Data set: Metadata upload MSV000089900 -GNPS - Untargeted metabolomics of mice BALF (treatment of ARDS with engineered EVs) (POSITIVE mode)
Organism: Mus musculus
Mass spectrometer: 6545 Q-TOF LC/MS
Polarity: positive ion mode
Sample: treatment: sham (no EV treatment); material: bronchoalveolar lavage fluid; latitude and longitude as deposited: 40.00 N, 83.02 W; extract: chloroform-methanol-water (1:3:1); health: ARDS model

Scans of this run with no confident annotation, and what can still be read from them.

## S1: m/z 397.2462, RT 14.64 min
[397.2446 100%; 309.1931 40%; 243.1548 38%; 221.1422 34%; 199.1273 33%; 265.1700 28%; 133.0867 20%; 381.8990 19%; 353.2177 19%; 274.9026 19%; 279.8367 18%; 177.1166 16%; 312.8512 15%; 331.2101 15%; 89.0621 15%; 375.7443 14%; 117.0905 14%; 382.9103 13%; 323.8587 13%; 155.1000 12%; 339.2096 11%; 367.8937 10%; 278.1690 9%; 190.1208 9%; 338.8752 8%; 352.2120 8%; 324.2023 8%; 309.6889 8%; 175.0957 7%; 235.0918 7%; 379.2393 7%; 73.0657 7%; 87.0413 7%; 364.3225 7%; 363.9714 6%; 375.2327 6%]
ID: Best ion formula, uncertain: C18H37O9+. Much of the strong signal is not assigned to this ion.

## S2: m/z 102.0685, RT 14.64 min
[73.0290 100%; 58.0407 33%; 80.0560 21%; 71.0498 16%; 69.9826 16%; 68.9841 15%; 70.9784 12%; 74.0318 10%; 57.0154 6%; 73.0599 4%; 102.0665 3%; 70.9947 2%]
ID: Formula: undetermined. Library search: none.

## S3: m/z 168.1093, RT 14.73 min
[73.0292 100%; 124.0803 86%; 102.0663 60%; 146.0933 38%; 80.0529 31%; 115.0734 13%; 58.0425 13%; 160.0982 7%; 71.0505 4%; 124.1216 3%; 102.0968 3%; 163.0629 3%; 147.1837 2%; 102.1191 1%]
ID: Formula: undetermined. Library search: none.

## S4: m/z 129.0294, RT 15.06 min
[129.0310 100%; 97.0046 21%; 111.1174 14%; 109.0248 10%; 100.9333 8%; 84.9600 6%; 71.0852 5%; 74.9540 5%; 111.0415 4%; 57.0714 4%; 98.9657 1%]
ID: Likely inorganic or metal-containing ion. A better scan would help confirm this.

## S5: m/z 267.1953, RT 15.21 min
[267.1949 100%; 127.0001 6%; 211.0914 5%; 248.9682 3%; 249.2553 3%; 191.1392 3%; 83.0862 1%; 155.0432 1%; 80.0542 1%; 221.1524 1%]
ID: Precursor loses C2H6O to 221.1524. Formula: undetermined. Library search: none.

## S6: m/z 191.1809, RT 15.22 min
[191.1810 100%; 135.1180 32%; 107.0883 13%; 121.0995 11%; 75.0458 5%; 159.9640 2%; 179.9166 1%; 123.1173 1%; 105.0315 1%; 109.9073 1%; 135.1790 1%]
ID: Composition C14H23+; not identified further. A better scan would help confirm this.
Annotated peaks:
- 135.1180: C10H15+ (loss of C4H8)
- 191.1810: C14H23+ precursor

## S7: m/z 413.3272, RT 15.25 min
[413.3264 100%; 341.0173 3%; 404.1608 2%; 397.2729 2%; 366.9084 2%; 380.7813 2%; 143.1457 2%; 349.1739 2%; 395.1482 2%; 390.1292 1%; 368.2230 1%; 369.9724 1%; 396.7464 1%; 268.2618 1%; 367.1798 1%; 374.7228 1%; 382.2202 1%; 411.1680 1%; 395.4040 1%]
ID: Best ion formula, uncertain: C22H46NaO5+. This ion alone may not settle the call.

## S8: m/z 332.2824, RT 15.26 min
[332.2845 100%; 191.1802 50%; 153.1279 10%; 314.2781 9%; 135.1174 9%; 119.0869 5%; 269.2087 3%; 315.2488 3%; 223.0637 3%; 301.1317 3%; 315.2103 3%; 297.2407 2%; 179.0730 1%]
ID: Formula: undetermined. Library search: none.

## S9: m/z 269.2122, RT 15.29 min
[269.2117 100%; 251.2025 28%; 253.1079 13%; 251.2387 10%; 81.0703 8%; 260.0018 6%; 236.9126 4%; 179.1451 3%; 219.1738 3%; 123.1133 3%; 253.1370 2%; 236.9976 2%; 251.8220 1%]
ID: Best ion formula, uncertain: C16H29O3+.

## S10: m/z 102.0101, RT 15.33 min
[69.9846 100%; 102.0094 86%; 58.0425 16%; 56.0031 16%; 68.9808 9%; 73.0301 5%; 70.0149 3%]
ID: Likely inorganic or metal-containing ion. A better scan would help confirm this.

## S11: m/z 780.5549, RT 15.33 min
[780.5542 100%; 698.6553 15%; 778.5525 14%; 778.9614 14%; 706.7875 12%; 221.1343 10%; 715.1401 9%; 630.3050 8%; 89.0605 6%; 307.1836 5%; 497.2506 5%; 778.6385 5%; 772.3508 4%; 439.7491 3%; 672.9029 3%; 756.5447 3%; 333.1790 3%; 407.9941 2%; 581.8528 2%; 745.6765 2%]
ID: Best ion formula, uncertain: C42H80NNaO8P+. A better scan would help confirm this.

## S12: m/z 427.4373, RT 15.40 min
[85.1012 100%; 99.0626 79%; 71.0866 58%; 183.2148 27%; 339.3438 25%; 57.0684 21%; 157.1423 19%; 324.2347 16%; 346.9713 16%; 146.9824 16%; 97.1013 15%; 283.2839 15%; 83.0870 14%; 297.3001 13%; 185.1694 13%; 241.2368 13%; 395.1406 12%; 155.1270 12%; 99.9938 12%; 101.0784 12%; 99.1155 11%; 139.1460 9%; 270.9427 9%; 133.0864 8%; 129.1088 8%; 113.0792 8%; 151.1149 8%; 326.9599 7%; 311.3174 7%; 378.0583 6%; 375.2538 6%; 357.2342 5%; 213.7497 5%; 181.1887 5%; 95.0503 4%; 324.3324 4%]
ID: Formula: undetermined. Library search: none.

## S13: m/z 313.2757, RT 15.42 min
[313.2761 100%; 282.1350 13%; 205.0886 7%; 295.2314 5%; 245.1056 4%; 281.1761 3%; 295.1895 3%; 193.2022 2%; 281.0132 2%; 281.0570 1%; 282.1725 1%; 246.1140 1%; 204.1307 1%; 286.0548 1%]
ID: Composition C19H37O3+; not identified further. A better scan would help confirm this.

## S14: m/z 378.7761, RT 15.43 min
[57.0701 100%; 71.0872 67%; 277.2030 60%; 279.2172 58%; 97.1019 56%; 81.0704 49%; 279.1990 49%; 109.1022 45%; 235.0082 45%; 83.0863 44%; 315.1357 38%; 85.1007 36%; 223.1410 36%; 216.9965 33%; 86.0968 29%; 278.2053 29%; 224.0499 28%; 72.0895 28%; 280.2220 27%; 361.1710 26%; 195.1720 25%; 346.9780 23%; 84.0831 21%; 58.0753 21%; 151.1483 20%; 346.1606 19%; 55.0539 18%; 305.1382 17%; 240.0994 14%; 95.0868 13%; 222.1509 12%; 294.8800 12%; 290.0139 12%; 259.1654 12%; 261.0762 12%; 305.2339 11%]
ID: Formula: undetermined. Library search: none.

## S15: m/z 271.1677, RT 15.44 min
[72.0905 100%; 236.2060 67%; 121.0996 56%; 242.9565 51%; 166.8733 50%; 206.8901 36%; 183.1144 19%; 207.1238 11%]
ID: Best ion formula, uncertain: C16H24NaO2+. This ion alone may not settle the call. Much of the strong signal is not assigned to this ion.
